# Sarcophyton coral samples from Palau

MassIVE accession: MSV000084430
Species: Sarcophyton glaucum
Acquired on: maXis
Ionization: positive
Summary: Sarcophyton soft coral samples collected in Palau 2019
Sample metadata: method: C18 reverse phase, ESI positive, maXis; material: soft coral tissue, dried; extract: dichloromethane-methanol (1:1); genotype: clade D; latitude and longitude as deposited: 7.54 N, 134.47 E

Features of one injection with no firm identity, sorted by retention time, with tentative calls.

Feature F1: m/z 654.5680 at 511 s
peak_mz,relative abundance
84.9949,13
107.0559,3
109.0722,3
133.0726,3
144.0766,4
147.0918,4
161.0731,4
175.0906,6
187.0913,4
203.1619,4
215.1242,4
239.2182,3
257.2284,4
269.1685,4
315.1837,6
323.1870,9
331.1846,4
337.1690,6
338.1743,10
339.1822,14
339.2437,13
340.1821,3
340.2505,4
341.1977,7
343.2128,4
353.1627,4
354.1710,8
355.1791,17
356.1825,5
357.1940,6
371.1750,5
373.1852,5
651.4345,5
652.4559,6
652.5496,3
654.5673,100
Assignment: Small ions: 144.0766 C5H10N3O2+.

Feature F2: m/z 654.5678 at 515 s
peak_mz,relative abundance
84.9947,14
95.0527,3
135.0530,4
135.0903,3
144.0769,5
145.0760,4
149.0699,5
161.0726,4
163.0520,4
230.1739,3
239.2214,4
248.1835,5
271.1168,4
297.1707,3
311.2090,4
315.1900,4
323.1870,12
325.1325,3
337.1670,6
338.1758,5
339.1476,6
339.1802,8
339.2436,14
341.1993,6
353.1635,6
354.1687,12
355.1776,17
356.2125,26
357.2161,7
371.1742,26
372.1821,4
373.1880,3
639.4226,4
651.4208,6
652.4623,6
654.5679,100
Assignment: Small ions: 144.0769 C5H10N3O2+.

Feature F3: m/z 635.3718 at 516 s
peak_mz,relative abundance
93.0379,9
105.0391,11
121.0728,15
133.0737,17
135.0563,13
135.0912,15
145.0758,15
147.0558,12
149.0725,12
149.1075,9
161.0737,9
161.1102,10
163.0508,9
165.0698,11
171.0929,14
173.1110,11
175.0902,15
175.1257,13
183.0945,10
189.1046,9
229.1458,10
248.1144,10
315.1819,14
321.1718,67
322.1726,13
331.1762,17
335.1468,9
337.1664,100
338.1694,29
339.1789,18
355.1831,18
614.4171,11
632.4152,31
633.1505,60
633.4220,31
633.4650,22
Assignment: Small ions: 149.1075 C9H13N2+, 135.0912 C8H11N2+.

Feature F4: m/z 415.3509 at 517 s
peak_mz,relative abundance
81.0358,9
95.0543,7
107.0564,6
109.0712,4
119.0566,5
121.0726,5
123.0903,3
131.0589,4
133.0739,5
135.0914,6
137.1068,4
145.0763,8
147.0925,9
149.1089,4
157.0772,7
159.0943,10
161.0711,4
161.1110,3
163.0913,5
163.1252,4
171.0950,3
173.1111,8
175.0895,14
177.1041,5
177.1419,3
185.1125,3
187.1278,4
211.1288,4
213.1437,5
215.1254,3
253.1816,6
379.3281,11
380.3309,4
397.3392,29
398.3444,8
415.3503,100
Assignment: Precursor loses H2O to 397.3392, 2 H2O to 379.3281. Small ions: 137.1068 C8H13N2+, 135.0914 C8H11N2+.

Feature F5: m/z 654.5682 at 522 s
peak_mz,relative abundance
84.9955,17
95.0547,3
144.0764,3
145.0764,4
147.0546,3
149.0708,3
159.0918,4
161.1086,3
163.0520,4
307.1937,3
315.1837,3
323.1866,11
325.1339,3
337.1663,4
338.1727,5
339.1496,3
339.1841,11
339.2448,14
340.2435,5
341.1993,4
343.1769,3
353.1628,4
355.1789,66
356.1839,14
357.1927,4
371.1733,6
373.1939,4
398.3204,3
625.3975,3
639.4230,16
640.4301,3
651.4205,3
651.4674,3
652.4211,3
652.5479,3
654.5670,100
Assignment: Small ions: 144.0764 C5H10N3O2+.

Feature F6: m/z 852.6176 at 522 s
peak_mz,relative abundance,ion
85.0671,5,
99.0873,6,
113.1057,5,
155.1577,5,
169.1718,4,
184.0509,18,C12H8O2+•
309.3037,6,
425.2977,5,
428.3104,8,
508.3956,5,
665.5926,9,
667.6034,100,C45H79O3+
668.6074,57,
669.6123,17,
793.4921,19,
794.4958,9,
Assignment: Tentative composition C48H87NO9P+.

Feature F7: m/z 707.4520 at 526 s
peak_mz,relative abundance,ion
313.1672,8,
327.1830,9,
343.2135,5,
671.4232,6,
675.4269,5,
689.4403,100,C41H62NaO7+ loss of H2O
690.4439,58,C41H63NaO7+•
691.4479,13,
704.5369,4,
705.4801,7,
707.4500,64,C41H64NaO8+ (precursor)
Assignment: Tentative composition C41H64NaO8+. A better scan would help confirm this.

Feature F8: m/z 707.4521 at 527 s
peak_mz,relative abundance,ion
144.0757,4,
149.0710,5,
175.0896,6,
203.0842,4,
213.1461,4,C10H22NaO3+
221.0576,4,C13H10NaO2+
301.1686,4,
313.1672,14,
327.1843,10,
339.1850,8,
341.1991,5,
343.2167,15,
355.1777,9,
359.2902,6,
371.1763,12,
372.1789,5,
385.2263,7,
391.2752,4,
397.0922,7,
403.2014,5,
671.4438,5,
672.4309,6,
673.4120,5,
675.4232,17,C40H60NaO7+ loss of CH4O
676.4290,10,
687.4493,6,
689.4390,100,C41H62NaO7+ loss of H2O
690.4485,44,C41H63NaO7+•
691.4467,12,
704.4552,9,
704.5436,11,
704.5901,15,
705.4727,31,
705.5806,7,
707.4504,73,C41H64NaO8+ (precursor)
Assignment: Tentative composition C41H64NaO8+. A better scan would help confirm this.
